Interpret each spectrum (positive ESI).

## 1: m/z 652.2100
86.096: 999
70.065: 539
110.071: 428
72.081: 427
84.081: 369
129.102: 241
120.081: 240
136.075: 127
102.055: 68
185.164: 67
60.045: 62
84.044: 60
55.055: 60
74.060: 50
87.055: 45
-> Fragments with one fitting formula: 120.081 C8H10N+, 102.055 C4H8NO2+, 86.096 C5H12N+, 84.081 C5H10N+, 84.044 C4H6NO+, 72.081 C4H10N+, 70.065 C4H8N+, 60.045 C2H6NO+, 55.055 C4H7+. No formula scored well. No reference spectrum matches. RT = 287 s

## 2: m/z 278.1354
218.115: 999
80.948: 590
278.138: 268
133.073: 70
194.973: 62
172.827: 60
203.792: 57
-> Tentative composition C13H21NNaO4+. A better scan would help confirm this. RT = 197 s.
Annotated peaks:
m/z 218.115 C11H17NNaO2+ (C2H4O2 lost)
m/z 278.138 C13H21NNaO4+ precursor

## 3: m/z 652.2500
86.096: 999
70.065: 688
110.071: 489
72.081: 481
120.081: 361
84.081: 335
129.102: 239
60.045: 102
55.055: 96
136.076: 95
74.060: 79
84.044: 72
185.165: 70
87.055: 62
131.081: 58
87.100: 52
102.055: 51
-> Fragments with one fitting formula: 131.081 C5H11N2O2+, 120.081 C8H10N+, 110.071 C5H8N3+, 102.055 C4H8NO2+, 87.055 C3H7N2O+, 86.096 C5H12N+, 84.081 C5H10N+, 84.044 C4H6NO+, 74.060 C3H8NO+, 72.081 C4H10N+, 70.065 C4H8N+, 60.045 C2H6NO+, 55.055 C4H7+. No formula scored well. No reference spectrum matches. RT = 278 s

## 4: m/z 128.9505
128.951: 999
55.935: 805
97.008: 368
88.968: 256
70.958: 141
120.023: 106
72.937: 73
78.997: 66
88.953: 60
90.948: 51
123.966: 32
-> Likely inorganic or metal-containing ion. RT = 57 s

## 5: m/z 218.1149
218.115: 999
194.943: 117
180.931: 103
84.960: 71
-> Ion formula C11H17NNaO2+; adduct and structure open. This ion alone may not settle the call. RT = 168 s

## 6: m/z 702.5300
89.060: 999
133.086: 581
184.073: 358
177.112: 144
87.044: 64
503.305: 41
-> Fragments with one fitting formula: 89.060 C4H9O2+, 87.044 C4H7O2+. No formula scored well. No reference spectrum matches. RT = 437 s

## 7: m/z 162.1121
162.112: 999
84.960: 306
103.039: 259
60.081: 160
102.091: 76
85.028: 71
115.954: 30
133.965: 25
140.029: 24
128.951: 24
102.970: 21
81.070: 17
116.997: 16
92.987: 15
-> Ion formula C7H16NO3+; adduct and structure open. RT = 16 s.
Annotated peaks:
m/z 60.081 C3H10N+
m/z 81.070 C6H9+ (CH7NO3 lost)
m/z 85.028 C4H5O2+ (C3H11NO lost)
m/z 102.091 C5H12NO+ (C2H4O2 lost)
m/z 103.039 C4H7O3+ (C3H9N lost)
m/z 162.112 C7H16NO3+ precursor

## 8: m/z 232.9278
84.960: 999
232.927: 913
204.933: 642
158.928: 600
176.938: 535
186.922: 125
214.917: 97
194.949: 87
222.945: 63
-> Likely inorganic or metal-containing ion. RT = 198 s

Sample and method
Acquired on: Q Exactive
Run type: blank
Dataset: ABX 3D Mouse Plates 22-28
Keywords: 3DMouse
